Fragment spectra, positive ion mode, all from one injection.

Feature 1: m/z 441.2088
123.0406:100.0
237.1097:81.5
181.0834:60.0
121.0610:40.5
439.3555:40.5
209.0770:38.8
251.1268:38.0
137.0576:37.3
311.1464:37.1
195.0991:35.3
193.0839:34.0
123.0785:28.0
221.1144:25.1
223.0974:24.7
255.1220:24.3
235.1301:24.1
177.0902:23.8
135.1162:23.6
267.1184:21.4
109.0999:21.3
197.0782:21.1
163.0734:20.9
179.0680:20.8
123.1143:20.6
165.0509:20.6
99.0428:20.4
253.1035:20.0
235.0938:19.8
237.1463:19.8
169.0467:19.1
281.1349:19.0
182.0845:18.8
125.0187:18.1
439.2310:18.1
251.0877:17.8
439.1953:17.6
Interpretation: Likely formula C20H34O9 ([M+Na]+, ion C20H34NaO9+). This scan alone may not settle the call. RT = 390 s

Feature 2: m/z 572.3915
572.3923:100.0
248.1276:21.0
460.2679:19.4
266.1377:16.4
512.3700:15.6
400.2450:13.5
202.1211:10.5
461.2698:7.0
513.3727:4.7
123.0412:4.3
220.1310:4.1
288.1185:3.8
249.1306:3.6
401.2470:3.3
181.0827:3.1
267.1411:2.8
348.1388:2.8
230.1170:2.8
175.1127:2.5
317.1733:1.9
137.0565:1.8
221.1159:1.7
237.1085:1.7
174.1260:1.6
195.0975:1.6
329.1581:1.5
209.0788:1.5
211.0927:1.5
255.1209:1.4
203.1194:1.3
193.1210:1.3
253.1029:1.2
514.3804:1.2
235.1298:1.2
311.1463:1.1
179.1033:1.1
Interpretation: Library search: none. Candidate ion formulas, none certain: C29H54N3O8+ (score 0.15, explains 85%). Precursor loses C2H4O2 to 512.3700. RT = 409 s

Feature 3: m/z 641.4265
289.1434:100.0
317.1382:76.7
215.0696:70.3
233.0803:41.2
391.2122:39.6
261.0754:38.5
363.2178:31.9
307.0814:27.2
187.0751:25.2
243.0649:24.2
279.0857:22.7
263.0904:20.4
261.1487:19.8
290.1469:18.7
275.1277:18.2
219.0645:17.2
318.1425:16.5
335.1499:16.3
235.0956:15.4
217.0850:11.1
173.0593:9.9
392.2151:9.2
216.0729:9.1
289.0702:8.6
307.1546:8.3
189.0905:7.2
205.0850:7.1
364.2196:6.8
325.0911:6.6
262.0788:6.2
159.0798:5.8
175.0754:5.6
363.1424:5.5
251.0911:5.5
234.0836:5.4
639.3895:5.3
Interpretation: Tentative composition C35H61O10+. Another ion of the same compound would help confirm this. RT = 407 s

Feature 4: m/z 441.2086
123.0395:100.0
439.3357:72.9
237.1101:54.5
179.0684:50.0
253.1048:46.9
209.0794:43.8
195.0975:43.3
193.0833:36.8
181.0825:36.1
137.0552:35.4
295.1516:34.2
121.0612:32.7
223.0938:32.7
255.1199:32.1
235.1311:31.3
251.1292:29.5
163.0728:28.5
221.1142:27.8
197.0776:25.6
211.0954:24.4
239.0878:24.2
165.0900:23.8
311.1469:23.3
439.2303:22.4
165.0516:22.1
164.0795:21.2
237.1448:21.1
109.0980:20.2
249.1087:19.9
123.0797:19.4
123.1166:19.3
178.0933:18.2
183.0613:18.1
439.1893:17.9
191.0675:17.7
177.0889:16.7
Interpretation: Likely formula C20H34O9 ([M+Na]+, ion C20H34NaO9+). This scan alone may not settle the call. RT = 402 s

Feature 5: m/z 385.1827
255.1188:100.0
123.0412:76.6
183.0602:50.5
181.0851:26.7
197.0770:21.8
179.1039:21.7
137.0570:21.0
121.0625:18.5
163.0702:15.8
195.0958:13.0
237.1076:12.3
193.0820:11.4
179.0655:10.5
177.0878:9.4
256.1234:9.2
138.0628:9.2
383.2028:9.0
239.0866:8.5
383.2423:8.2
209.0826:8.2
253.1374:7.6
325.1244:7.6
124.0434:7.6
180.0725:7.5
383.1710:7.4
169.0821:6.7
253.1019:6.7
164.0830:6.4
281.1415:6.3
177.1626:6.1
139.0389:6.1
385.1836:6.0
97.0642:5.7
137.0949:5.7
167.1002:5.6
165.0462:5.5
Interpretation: Fragments: 255.1188 C11H20NaO5+, 197.0770 C8H14NaO4+, 181.0851 C10H13O3+, 179.1039 C9H16NaO2+. Tentative composition C17H30NaO8+. RT = 412 s

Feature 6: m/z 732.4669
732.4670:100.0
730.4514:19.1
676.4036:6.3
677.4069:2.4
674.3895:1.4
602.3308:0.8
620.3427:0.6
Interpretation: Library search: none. Candidate ion formulas, none certain: C41H66NO10+ (score 0.18, explains 100%). Precursor loses C4H8 to 676.4036. RT = 399 s

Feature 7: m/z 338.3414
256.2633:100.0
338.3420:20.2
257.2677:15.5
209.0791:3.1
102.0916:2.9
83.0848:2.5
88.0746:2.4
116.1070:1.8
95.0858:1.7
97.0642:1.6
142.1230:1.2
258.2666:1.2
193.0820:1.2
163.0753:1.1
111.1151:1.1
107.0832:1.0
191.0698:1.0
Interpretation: [M+H]+ of C22H43NO; probably N-cyclohexylhexadecanamide, CCCCCCCCCCCCCCCC(=O)NC1CCCCC1 or a near isomer. RT = 403 s.
Ranked candidates for C22H43NO [M+H]+: N-cyclohexylhexadecanamide, CCCCCCCCCCCCCCCC(=O)NC1CCCCC1 75%; not listed 25%

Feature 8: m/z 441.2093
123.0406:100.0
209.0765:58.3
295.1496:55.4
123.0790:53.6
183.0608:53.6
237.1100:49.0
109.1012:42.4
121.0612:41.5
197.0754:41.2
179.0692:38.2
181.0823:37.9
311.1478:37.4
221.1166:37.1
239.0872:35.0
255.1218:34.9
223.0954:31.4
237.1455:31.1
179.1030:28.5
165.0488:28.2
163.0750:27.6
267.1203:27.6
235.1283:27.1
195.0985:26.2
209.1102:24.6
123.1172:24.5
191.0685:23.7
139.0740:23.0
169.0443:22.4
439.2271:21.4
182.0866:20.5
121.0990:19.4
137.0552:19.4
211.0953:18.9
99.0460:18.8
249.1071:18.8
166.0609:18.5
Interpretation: Likely formula C20H34O9 ([M+Na]+, ion C20H34NaO9+). This scan alone may not settle the call. RT = 388 s

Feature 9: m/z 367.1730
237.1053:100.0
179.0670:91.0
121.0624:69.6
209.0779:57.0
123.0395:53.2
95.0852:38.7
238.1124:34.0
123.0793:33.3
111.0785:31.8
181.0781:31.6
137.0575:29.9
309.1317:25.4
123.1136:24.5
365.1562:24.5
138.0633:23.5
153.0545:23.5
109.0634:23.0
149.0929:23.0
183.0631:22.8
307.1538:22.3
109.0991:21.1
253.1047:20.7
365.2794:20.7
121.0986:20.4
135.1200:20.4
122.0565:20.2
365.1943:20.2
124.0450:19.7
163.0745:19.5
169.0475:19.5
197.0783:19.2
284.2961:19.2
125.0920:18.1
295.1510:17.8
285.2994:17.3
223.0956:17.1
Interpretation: Tentative composition C19H27O7+. This scan alone may not settle the call. Some main peaks are unassigned, so the spectrum may be mixed. RT = 383 s

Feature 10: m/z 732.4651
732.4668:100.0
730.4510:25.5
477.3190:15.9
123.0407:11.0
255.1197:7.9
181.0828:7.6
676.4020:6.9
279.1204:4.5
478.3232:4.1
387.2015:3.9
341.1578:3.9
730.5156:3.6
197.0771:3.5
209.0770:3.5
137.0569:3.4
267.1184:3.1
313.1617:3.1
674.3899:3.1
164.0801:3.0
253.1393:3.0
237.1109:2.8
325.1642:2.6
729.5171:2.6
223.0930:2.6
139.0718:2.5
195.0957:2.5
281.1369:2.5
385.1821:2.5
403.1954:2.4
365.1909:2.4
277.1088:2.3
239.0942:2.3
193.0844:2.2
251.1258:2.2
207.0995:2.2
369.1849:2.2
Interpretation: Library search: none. Candidate ion formulas, none certain: C39H67NNaO10+ (score 0.11, explains 92%). RT = 403 s

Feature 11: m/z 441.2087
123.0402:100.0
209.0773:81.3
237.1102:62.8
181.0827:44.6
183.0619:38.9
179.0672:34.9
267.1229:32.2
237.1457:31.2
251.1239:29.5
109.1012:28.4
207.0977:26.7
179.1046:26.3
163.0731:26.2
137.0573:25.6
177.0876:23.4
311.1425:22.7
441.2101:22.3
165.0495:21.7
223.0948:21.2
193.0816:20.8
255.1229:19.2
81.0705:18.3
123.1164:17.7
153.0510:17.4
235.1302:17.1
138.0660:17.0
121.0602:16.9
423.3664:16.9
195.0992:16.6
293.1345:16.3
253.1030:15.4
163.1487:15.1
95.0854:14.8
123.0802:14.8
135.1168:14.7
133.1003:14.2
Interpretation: Likely formula C20H34O9 ([M+Na]+, ion C20H34NaO9+). This scan alone may not settle the call. RT = 413 s

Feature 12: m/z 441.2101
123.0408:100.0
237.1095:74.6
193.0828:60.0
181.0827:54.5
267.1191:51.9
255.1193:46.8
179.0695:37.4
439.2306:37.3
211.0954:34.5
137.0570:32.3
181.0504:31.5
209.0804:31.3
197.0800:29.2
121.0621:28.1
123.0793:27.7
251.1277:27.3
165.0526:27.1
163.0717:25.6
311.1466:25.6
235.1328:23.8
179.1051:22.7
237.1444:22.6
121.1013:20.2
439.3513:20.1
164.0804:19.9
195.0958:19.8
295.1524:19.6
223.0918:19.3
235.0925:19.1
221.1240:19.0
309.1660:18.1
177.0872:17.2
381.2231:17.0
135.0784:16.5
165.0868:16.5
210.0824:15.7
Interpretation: Likely formula C20H34O9 ([M+Na]+, ion C20H34NaO9+). This scan alone may not settle the call. RT = 396 s

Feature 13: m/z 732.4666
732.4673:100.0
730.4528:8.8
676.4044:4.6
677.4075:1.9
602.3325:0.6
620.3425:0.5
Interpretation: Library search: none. Candidate ion formulas, none certain: C41H66NO10+ (score 0.13, explains 100%). RT = 397 s

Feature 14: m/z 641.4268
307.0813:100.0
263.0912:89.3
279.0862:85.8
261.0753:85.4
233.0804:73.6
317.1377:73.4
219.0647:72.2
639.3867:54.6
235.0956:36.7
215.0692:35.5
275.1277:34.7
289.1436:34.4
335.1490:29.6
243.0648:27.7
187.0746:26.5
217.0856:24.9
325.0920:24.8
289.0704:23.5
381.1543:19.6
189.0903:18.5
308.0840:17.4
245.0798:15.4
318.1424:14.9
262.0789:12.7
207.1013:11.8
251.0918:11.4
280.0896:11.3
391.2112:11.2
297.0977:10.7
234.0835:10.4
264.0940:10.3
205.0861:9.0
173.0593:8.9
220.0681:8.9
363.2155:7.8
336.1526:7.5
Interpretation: Tentative composition C35H61O10+. Another ion of the same compound would help confirm this. RT = 405 s

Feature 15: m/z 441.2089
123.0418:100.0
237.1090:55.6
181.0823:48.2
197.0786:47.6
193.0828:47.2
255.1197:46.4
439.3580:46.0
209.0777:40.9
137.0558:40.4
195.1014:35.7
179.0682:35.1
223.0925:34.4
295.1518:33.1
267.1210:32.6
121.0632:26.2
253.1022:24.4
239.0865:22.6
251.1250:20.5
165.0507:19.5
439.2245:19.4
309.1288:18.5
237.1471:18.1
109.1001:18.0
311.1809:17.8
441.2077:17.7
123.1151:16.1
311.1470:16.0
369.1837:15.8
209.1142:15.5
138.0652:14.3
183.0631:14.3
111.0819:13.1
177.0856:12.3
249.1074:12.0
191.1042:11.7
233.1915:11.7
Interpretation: Likely formula C20H34O9 ([M+Na]+, ion C20H34NaO9+). This scan alone may not settle the call. RT = 404 s

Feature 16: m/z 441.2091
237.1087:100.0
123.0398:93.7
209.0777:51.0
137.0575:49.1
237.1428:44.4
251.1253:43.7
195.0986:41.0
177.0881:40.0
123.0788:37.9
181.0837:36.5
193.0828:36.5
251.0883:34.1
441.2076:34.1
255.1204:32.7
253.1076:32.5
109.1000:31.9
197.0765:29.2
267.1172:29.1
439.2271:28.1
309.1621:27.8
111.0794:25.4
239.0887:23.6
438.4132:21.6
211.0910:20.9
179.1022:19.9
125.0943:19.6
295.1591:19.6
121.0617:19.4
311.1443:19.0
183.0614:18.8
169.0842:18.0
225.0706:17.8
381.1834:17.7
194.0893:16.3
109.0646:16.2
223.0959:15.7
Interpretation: Tentative composition C20H34NaO9+. This scan alone may not settle the call. RT = 392 s

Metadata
Sample origin: Atrocalyx asturiensis
Mass spectrometer: impact HD
Preparation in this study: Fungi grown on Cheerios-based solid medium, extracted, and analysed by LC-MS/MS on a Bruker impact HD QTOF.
Material: fungal culture extract
Medium: Cheerios-based medium
Study: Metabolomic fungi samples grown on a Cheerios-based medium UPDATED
